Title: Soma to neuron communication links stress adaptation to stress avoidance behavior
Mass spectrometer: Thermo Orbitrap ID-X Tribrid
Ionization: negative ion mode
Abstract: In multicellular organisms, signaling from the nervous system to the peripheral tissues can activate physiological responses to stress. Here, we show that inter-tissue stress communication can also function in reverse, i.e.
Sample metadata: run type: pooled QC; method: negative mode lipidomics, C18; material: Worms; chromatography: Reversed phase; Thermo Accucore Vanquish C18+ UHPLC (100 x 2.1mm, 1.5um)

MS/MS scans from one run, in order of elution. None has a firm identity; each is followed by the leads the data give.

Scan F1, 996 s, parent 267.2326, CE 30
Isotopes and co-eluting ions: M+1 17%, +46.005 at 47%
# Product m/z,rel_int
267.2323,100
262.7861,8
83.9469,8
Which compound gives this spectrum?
Composition C17H31O2-; not identified further. Possibly formed in the source.

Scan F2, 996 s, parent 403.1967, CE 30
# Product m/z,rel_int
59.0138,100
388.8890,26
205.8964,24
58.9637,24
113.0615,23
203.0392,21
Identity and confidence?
Composition C19H31O9-; not identified further. This scan alone may not settle the call. Confidence 0.97. The spectrum may be mixed.
Peaks: 59.0138 = C2H3O2- | 113.0615 = C6H9O2-

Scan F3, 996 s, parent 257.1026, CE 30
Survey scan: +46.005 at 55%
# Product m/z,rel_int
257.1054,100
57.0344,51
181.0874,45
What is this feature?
Composition C12H17O6-; not identified further. This scan alone may not settle the call. Confidence 0.97.
Peaks: 57.0344 = C3H5O- | 181.0874 = C10H13O3- | 257.1054 = C12H17O6- precursor

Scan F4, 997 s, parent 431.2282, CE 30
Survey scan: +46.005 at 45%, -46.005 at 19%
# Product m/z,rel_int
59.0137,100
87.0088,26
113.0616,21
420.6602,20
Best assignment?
Tentative composition C21H35O9-. Confidence 0.75.
Peaks: 59.0137 = C2H3O2- | 87.0088 = C3H3O3- | 113.0616 = C6H9O2-

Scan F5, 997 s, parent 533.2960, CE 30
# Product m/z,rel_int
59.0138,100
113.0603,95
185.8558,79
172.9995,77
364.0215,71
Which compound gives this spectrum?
Tentative composition C26H45O11-. Much of the strong signal is not assigned to this ion.

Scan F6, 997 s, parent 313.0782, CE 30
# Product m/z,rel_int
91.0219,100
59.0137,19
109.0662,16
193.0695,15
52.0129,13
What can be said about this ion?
Ranked ion formulas (unconfirmed): C11H21O6S2- 0.28.

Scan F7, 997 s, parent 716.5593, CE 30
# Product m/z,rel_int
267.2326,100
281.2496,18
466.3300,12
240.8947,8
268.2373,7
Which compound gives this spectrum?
Ion C40H79NO7P-, likely [M-H]- of C40H80NO7P; structure open. Likely class: Glycerophospholipids. Confidence 0.99.
Peaks: 267.2326 = C17H31O2- | 281.2496 = C18H33O2- | 466.3300 = C23H49NO6P-

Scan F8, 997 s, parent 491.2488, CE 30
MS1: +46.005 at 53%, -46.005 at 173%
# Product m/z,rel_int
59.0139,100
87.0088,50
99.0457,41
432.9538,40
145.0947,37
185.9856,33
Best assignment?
Tentative composition C23H39O11-. This ion alone may not settle the call. Confidence 0.82.
Peaks: 59.0139 = C2H3O2- | 87.0088 = C3H3O3- | 99.0457 = C5H7O2-

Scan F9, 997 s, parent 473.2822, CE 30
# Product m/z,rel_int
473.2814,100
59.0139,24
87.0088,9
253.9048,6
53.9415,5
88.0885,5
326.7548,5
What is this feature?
Ranked ion formulas (unconfirmed): C28H42O4P- 0.10. The spectrum may be mixed.

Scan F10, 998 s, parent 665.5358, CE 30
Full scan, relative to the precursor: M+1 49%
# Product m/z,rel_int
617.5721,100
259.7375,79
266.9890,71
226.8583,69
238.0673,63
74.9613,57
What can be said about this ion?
Reads as inorganic or metal-containing ion. This scan alone may not settle the call. Confidence 0.78.

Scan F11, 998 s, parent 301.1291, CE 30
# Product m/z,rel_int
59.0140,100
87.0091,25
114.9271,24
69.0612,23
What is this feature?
Tentative composition C14H21O7-. Confidence 0.88. The spectrum may be mixed.
Peaks: 59.0140 = C2H3O2- | 87.0091 = C3H3O3-

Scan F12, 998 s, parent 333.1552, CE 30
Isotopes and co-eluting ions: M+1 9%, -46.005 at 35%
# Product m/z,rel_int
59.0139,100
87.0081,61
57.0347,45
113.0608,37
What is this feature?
Tentative composition C15H25O8-. This scan alone may not settle the call. Confidence 0.89.
Peaks: 57.0347 = C3H5O- | 59.0139 = C2H3O2- | 87.0081 = C3H3O3- | 113.0608 = C6H9O2-

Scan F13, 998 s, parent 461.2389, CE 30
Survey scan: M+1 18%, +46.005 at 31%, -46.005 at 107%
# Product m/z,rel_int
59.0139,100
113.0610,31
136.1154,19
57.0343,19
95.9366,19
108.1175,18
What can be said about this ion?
Composition C22H37O10-; not identified further. This scan alone may not settle the call. Confidence 0.98.
Peaks: 57.0343 = C3H5O- | 59.0139 = C2H3O2- | 113.0610 = C6H9O2-

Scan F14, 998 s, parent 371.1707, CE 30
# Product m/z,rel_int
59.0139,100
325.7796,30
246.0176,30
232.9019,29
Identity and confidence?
Tentative composition C18H27O8-. Confidence 0.85. The spectrum may be mixed.
Peaks: 59.0139 = C2H3O2-

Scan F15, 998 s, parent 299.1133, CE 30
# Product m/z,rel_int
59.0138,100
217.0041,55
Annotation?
Tentative composition C14H19O7-. This scan alone may not settle the call. Confidence 0.82. The spectrum may be mixed.
Peaks: 59.0138 = C2H3O2-

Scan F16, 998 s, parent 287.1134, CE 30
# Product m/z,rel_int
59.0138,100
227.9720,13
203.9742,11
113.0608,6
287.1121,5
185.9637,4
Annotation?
Tentative composition C13H19O7-. Confidence 0.56. The spectrum may be mixed.
Peaks: 59.0138 = C2H3O2- | 113.0608 = C6H9O2- | 287.1121 = C13H19O7- precursor

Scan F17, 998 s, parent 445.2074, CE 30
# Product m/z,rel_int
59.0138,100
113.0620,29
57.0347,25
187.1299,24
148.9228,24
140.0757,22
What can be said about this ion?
Tentative composition C21H33O10-. This scan alone may not settle the call. Confidence 0.79. The spectrum may be mixed.
Peaks: 57.0347 = C3H5O- | 59.0138 = C2H3O2-

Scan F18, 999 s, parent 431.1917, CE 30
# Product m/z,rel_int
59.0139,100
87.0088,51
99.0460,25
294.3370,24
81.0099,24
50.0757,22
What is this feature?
Composition C20H31O10-; not identified further. This scan alone may not settle the call. Confidence 0.93. The spectrum may be mixed.
Peaks: 59.0139 = C2H3O2- | 87.0088 = C3H3O3- | 99.0460 = C5H7O2-

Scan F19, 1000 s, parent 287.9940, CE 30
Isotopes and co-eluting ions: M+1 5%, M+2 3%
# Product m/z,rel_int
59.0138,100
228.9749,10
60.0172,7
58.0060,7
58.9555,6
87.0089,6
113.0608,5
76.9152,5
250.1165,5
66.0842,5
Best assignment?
Ranked ion formulas (unconfirmed): C8H8N3O5P2- 0.14; C6H11NO8PS- 0.09.

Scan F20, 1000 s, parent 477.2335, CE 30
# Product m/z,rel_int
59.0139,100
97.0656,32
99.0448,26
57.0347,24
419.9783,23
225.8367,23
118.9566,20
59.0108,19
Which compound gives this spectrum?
Composition C22H37O11-; not identified further. This scan alone may not settle the call. Confidence 0.94. The spectrum may be mixed.
Peaks: 57.0347 = C3H5O- | 59.0139 = C2H3O2- | 97.0656 = C6H9O- | 99.0448 = C5H7O2-

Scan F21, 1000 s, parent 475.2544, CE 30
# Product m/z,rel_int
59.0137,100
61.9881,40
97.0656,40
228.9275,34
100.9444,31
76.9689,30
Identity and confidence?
Tentative composition C23H39O10-. This scan alone may not settle the call. Confidence 0.83. The spectrum may be mixed.
Peaks: 59.0137 = C2H3O2- | 97.0656 = C6H9O-

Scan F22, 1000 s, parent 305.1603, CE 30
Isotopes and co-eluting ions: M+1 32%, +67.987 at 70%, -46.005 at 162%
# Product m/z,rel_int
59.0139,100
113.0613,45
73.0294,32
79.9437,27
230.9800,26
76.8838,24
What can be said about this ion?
Composition C14H25O7-; not identified further. This scan alone may not settle the call. Confidence 0.95.
Peaks: 59.0139 = C2H3O2- | 73.0294 = C3H5O2- | 113.0613 = C6H9O2-

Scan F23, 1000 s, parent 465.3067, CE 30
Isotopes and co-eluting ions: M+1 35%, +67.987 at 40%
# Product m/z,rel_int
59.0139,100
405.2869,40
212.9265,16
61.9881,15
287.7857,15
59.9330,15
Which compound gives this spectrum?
Ranked ion formulas (unconfirmed): C23H45O9- 0.69. If C23H45O9-: main product ions: 405.2869 C21H41O7-, 59.0139 C2H3O2-. Losses from the precursor: C2H4O2 to 405.2869.

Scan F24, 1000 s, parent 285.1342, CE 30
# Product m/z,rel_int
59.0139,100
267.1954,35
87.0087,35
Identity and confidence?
Tentative composition C14H21O6-. This scan alone may not settle the call. Confidence 0.90. The spectrum may be mixed.
Peaks: 59.0139 = C2H3O2- | 87.0087 = C3H3O3-

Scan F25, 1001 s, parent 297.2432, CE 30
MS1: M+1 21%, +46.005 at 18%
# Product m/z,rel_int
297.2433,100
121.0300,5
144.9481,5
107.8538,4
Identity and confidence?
Tentative composition C18H33O3-.

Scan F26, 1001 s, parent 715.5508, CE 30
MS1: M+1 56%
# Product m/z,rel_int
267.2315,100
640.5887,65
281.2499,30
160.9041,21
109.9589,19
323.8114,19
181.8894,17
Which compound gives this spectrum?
Tentative composition C44H75O7-. This scan alone may not settle the call. Much of the strong signal is not assigned to this ion.

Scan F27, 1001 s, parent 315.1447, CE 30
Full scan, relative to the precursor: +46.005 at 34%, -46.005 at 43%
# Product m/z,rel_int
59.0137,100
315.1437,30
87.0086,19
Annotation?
Tentative composition C15H23O7-. Confidence 0.68.
Peaks: 59.0137 = C2H3O2- | 87.0086 = C3H3O3- | 315.1437 = C15H23O7- precursor

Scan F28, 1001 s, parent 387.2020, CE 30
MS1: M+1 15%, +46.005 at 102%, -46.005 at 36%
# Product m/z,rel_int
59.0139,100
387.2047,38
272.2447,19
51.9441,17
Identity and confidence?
Tentative composition C19H31O8-. Confidence 0.72.
Peaks: 59.0139 = C2H3O2- | 387.2047 = C19H31O8- precursor

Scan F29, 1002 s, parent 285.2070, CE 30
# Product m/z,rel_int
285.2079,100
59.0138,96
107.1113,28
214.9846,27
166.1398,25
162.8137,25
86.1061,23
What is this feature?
Tentative composition C16H29O4-. The spectrum may be mixed.

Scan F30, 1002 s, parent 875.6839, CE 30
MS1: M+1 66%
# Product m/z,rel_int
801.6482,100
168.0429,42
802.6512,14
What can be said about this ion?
Likely the lipid SM 41:1;O3 (C46H93N2O7P, [M+CH3COO]-). Confidence 0.86.
Peaks: 168.0429 = C4H11NO4P- | 801.6482 = C45H90N2O7P-
